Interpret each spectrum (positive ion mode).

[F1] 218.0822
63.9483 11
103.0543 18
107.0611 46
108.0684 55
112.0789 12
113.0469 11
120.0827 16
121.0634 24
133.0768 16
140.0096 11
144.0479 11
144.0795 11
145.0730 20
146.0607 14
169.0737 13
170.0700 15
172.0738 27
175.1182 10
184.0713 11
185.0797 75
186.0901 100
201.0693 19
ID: The ion is C12H12NO3+. Possibly formed in the source. Much of the strong signal is not assigned to this ion. Eluted at 0.9 min.

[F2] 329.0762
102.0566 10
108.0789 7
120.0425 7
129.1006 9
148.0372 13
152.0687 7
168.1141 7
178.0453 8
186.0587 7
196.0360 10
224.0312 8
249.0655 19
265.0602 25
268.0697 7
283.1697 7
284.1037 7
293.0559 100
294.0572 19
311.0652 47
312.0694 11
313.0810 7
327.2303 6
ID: Ion formula probably C16H13N2O6+. A better scan would help confirm this. (p = 0.72). Eluted at 1.3 min.
Assigned peaks: 311.0652 C16H11N2O5+; 293.0559 C16H9N2O4+; 265.0602 C15H9N2O3+; 249.0655 C15H9N2O2+

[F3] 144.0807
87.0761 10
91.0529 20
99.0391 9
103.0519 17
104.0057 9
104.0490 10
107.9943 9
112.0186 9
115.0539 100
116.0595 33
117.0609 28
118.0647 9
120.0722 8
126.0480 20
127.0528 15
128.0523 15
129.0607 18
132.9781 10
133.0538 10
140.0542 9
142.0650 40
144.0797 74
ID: The ion is C10H10N+. Eluted at 1.5 min.

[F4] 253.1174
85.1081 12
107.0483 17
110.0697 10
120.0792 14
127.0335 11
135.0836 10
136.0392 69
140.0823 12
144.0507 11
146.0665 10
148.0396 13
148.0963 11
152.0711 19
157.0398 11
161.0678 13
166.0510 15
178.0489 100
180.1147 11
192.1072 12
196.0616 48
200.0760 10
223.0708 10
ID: Small ions: 148.0963 C6H14NO3+. Formula candidates: C12H17N2O4+, score 0.44. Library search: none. Eluted at 2.0 min.

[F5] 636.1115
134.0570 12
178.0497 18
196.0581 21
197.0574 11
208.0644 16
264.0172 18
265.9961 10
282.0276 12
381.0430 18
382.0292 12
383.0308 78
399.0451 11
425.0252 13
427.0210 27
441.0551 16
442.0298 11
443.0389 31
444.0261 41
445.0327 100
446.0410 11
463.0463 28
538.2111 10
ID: Formula candidates: C34H22NO12+, score 0.12; C20H30NO20S+, score 0.11. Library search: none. Eluted at 2.0 min.

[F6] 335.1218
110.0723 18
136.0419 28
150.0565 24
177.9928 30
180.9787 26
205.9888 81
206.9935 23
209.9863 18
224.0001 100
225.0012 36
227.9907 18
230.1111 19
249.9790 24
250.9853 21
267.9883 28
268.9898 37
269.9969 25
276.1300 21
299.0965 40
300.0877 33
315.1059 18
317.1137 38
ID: Losses from the precursor: H2O to 317.1137, H2O + NH3 to 300.0877. Formula: undetermined. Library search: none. Eluted at 2.0 min.

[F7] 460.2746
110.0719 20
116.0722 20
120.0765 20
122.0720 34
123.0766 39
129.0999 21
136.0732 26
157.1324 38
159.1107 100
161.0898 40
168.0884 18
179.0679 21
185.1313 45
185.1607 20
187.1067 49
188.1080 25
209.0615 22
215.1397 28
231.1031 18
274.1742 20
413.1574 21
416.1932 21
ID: Small ions: 116.0722 C5H10NO2+. Formula: undetermined. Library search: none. Eluted at 2.7 min.

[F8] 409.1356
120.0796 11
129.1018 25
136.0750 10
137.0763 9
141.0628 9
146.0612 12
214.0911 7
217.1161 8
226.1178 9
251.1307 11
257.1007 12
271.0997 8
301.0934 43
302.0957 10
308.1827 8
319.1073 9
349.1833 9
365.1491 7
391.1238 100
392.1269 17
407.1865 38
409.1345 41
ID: Losses from the precursor: H2O to 391.1238. Formula: undetermined. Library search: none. Eluted at 3.2 min.

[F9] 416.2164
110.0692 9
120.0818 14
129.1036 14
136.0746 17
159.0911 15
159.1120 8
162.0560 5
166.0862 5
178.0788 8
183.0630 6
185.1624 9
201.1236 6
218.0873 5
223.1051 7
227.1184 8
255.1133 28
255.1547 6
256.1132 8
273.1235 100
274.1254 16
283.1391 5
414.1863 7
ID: Ion formula probably C20H31N3NaO5+. Another ion of the same compound would help confirm this. (p = 0.66). Eluted at 3.5 min.
Assigned peaks: 256.1132 C10H19NNaO5+; 255.1547 C12H24NaO4+; 227.1184 C14H15N2O+; 223.1051 C9H16N2NaO3+; 183.0630 C7H12NaO4+; 166.0862 C9H12NO2+; 162.0560 C9H8NO2+; 159.1120 C7H15N2O2+; 129.1036 C6H13N2O+; 120.0818 C8H10N+; 110.0692 C3H9N3Na+

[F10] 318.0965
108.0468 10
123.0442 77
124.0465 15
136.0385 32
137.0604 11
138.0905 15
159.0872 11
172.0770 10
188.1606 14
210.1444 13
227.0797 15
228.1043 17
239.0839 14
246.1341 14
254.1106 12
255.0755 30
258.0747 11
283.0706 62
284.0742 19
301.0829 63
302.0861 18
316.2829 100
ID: Ion formula probably C16H16NO6+. Much of the strong signal is not assigned to this ion. Eluted at 4.2 min.

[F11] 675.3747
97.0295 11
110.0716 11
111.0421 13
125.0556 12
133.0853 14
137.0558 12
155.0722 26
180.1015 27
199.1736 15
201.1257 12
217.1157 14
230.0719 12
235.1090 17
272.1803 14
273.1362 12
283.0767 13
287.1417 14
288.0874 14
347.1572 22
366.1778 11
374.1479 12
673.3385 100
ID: Ion formula probably C30H59O16+. The call may need more than this one scan. Eluted at 4.2 min.

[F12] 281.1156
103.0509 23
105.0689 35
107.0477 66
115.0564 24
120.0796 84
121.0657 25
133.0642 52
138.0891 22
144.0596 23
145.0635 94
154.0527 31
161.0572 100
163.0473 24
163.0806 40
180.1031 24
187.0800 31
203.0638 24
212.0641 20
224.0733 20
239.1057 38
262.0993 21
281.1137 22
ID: Losses from the precursor: C2H2O to 239.1057. Formula candidates: C10H21N2O5S+, score 0.18. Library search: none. Eluted at 4.5 min.

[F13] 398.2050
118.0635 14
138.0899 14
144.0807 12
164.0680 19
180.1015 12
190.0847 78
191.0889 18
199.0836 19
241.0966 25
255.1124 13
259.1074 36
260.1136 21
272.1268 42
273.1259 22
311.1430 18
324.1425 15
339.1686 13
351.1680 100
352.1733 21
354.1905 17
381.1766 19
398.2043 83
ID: Losses from the precursor: NH3 to 381.1766. Formula candidates: C20H29N3NaO4+, score 0.12. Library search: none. Eluted at 4.6 min.

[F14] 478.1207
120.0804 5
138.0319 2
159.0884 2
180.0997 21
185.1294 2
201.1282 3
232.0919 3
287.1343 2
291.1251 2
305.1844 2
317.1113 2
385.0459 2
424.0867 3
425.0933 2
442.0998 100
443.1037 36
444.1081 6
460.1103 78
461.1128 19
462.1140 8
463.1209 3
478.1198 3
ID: Losses from the precursor: H2O to 460.1103, 2 H2O to 442.0998. Formula candidates: C18H24NO14+, score 0.68. Assuming C18H24NO14+: peaks explained: 460.1103 C18H22NO13+, 442.0998 C18H20NO12+, 120.0804 C8H10N+. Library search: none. Eluted at 4.8 min.

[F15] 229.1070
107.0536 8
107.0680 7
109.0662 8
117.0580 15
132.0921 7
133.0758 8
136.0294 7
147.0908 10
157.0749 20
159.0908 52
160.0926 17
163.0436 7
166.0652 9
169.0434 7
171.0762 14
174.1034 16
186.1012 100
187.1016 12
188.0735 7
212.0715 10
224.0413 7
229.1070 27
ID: Likely formula C12H12N4O ([M+H]+, ion C12H13N4O+). A better scan would help confirm this. (p = 0.86). Eluted at 4.8 min.
Assigned peaks: 229.1070 C12H13N4O+ precursor; 186.1012 C11H12N3+; 174.1034 C10H12N3+; 159.0908 C10H11N2+; 157.0749 C10H9N2+; 147.0908 C9H11N2+; 133.0758 C8H9N2+; 109.0662 C7H9O+

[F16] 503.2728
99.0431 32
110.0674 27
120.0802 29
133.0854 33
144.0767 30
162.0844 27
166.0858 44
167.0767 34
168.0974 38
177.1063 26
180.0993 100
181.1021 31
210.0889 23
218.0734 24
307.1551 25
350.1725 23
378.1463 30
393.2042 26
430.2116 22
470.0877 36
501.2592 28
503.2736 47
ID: Formula: undetermined. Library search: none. Eluted at 4.8 min.

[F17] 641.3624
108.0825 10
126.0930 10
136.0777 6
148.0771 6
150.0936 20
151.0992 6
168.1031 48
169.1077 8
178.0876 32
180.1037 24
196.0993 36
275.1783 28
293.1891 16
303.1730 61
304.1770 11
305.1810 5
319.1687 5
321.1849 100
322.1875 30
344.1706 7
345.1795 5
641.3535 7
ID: Possibly a dimer of the ion at 321.1849. Small ions: 126.0930 C7H12NO+, 108.0825 C7H10N+. Formula: undetermined. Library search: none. Eluted at 5.1 min.

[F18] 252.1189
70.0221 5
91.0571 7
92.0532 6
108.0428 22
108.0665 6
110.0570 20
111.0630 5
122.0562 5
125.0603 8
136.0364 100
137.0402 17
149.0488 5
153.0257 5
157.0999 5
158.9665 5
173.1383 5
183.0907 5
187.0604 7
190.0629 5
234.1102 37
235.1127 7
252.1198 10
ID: Losses from the precursor: H2O to 234.1102. Formula candidates: C11H19NNaO4+, score 0.10. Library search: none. Eluted at 6.0 min.

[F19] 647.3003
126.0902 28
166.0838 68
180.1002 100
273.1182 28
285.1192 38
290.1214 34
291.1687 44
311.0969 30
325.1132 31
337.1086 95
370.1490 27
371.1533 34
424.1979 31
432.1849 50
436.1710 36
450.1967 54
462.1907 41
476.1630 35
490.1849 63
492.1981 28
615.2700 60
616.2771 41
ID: Losses from the precursor: CH4O to 615.2700. Formula: undetermined. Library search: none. Eluted at 6.1 min.

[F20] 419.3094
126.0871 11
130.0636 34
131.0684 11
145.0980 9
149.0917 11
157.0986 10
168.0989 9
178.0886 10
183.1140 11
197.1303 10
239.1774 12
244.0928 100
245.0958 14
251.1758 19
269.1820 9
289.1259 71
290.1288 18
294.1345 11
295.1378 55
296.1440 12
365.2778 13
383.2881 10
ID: Losses from the precursor: 2 H2O to 383.2881, 3 H2O to 365.2778. Formula: undetermined. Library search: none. Eluted at 6.5 min.

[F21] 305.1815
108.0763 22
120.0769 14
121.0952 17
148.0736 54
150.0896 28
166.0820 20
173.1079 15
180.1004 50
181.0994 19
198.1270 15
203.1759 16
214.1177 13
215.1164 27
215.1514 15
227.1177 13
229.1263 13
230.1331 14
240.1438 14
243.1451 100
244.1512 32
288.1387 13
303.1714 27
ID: Losses from the precursor: C3H9NO2 to 214.1177. Formula candidates: C12H25N4O5+, score 0.11. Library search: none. Eluted at 6.5 min.

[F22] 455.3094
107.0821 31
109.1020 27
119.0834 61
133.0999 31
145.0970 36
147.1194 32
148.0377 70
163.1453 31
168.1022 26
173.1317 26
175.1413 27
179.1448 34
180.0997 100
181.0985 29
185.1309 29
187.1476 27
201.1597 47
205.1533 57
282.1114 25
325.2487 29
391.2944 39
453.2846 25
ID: Losses from the precursor: CH2O2 + H2O to 391.2944. Small ions: 109.1020 C8H13+. Formula: undetermined. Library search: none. Eluted at 6.5 min.

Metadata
Organism or sample type: Homo sapiens
MS platform: maXis
Study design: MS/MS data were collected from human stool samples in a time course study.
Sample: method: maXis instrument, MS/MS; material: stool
Title: Human Stool Study from Human Stool
Tags: Human, Time Course, Stool
